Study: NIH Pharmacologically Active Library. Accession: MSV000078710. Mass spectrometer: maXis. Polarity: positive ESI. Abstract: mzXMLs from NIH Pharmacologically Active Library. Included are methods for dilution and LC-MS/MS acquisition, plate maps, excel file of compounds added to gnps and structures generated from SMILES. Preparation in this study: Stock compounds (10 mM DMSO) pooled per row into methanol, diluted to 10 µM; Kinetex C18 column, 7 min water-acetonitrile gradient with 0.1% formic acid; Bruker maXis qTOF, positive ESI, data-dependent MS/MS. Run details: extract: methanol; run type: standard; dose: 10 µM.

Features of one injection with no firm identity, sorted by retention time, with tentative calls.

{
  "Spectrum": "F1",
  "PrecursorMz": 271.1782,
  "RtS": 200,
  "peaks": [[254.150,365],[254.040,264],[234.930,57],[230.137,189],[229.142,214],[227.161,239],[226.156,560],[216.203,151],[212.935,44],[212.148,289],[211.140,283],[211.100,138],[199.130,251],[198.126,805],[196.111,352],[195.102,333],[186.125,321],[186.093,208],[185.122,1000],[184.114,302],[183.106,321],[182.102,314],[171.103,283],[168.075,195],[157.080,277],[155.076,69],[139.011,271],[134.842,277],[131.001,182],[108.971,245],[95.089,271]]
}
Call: Tentative composition C17H23N2O+. This scan alone may not settle the call. Much of the strong signal is not assigned to this ion.

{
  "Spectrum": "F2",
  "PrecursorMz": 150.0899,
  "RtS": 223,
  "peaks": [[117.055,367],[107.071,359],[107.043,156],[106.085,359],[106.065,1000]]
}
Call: Ion C9H12NO+, likely [M+H]+ of C9H11NO; structure open. (p = 0.88).
Structure candidates for C9H11NO [M+H]+, most likely first: 24% N-(2,4-Dimethylphenyl)formamide, Cc1ccc(NC=O)c(C)c1; 5% 4-(Dimethylamino)benzaldehyde, CN(C)c1ccc(C=O)cc1; 71% something else
Fragment ions: m/z 106.065 C7H8N+ (loss of C2H4O)

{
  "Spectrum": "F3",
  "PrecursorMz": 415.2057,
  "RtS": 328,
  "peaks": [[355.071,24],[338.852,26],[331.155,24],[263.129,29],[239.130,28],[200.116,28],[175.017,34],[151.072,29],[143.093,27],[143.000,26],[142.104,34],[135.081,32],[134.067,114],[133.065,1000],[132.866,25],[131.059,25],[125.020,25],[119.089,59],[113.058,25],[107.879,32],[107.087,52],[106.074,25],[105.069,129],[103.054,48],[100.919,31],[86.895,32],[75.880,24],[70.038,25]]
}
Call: Tentative composition C22H32NaO6+. This scan alone may not settle the call. (p = 0.70).
Structure candidates for C22H32O6 [M+Na]+, most likely first: 21% CC(=O)OCC(=CC(=O)O)CCC1C(C=O)=CC(O)C2C(C)(C)CCCC12C; 79% something else
Fragment ions: m/z 133.065 C9H9O+; m/z 107.087 C8H11+; m/z 103.054 C8H7+

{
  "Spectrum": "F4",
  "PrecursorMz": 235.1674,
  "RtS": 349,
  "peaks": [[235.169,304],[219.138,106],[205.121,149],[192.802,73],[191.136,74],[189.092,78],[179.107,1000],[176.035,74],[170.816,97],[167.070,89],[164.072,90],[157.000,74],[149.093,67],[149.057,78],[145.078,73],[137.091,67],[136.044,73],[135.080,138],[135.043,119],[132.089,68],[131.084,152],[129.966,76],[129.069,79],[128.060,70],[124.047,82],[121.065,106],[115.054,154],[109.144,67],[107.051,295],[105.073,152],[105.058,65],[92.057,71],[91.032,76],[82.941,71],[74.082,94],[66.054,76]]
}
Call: Tentative composition C15H23O2+. This scan alone may not settle the call. (p = 0.88).
Fragment ions: m/z 235.169 precursor; m/z 219.138 C14H19O2+ (loss of CH4); m/z 205.121 C13H17O2+ (loss of C2H6); m/z 179.107 C11H15O2+ (loss of C4H8); m/z 135.080 C9H11O+; m/z 135.043 C8H7O2+; m/z 131.084 C10H11+; m/z 129.069 C10H9+; m/z 121.065 C8H9O+; m/z 115.054 C9H7+

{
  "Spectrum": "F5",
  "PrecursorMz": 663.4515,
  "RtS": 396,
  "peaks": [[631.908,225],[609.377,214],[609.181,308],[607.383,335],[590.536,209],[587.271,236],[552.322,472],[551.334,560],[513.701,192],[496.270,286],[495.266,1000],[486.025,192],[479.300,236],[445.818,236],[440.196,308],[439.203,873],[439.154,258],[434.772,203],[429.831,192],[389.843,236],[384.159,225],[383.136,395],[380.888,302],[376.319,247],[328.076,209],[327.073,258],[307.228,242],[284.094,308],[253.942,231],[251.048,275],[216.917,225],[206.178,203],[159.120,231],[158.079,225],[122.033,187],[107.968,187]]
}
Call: Tentative composition C42H64O4P+.

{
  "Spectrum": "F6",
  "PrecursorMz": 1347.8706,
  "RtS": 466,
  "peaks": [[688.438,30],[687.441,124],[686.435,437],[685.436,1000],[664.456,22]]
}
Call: Tentative composition C84H126NaO8P2+. Another ion of the same compound would help confirm this. Much of the strong signal is not assigned to this ion.

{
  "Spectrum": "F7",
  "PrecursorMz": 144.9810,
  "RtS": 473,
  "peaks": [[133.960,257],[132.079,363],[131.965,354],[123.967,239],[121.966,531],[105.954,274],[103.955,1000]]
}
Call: Reads as inorganic or metal-containing ion. (p = 0.80)

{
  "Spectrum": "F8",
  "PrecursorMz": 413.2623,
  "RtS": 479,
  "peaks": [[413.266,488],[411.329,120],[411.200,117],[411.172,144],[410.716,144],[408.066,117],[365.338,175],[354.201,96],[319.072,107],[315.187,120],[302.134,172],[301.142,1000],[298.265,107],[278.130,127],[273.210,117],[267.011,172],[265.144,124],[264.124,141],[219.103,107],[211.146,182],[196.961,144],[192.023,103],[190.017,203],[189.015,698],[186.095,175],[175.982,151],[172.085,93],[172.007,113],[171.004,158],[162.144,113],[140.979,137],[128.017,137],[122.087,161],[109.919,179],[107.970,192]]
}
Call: [M+Na]+ of C24H38O4; a weak lead is Dioctyl Phthalate, CCCCCCCCOC(=O)c1ccccc1C(=O)OCCCCCCCC or something close to it. Much of the strong signal is not assigned to this ion.

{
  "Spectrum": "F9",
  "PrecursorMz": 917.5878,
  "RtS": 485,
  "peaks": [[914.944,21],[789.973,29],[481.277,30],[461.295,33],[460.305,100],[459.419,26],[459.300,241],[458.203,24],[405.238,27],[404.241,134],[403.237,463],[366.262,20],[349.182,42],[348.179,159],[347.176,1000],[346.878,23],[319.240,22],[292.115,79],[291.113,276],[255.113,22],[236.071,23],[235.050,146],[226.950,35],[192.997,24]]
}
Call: Tentative composition C56H87O6P2+. (p = 0.60).
Structure candidates for C28H43O3P [2M+H]+, most likely first: 30% bis(2,4-ditert-butylphenyl) hydrogen phosphite, CC(C)(C)c1ccc(OP(O)Oc2ccc(C(C)(C)C)cc2C(C)(C)C)c(C(C)(C)C)c1; 70% something else

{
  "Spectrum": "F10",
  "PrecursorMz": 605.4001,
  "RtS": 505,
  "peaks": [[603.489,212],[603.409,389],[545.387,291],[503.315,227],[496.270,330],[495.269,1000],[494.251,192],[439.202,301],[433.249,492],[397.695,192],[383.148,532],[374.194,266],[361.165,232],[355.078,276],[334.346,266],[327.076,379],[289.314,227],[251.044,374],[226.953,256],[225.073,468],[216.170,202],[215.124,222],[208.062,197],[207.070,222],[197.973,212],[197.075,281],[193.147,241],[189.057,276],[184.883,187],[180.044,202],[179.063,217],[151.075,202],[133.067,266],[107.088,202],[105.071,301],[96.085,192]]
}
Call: Tentative composition C33H58NaO8+. Another ion of the same compound would help confirm this. Much of the strong signal is not assigned to this ion.

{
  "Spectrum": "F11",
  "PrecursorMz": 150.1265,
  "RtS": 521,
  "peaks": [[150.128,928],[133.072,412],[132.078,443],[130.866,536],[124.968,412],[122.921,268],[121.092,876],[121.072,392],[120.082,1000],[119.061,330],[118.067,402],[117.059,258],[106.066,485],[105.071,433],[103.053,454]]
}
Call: Tentative composition C10H16N+. Much of the strong signal is not assigned to this ion.

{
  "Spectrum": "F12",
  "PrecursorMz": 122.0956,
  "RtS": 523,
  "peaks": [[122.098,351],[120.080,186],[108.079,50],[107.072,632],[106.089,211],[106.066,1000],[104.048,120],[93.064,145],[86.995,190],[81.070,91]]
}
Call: Tentatively N,N-Dimethylaniline, CN(C)c1ccccc1 (C8H11N, [M+H]+). Likely class: Pyridines and derivatives. (p = 0.57).
Structure candidates for C8H11N [M+H]+, most likely first: 57% N,N-Dimethylaniline, CN(C)c1ccccc1; 5% 2,4,6-Trimethylpyridine, Cc1cc(C)nc(C)c1; 38% something else
Fragment ions: m/z 122.098 precursor; m/z 108.079 C7H10N+ (loss of CH2); m/z 106.066 C7H8N+ (loss of CH4); m/z 81.070 C6H9+ (loss of C2H3N)

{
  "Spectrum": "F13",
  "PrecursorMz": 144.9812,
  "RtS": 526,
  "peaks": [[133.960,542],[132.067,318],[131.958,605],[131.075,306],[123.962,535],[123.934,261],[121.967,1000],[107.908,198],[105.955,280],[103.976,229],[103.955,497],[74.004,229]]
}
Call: Reads as inorganic or metal-containing ion. (p = 0.80)

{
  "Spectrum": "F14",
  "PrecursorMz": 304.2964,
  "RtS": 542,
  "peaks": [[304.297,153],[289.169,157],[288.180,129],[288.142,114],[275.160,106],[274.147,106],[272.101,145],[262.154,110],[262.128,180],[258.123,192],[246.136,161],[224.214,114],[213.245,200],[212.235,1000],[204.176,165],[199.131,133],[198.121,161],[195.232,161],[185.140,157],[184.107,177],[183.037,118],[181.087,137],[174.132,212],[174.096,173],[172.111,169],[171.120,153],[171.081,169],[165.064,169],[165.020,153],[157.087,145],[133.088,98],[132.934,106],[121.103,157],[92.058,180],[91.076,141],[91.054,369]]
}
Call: [M]+ of C21H38N; a weak lead is Benzododecinium, CCCCCCCCCCCC[N+](C)(C)Cc1ccccc1 or something close to it. Much of the strong signal is not assigned to this ion.
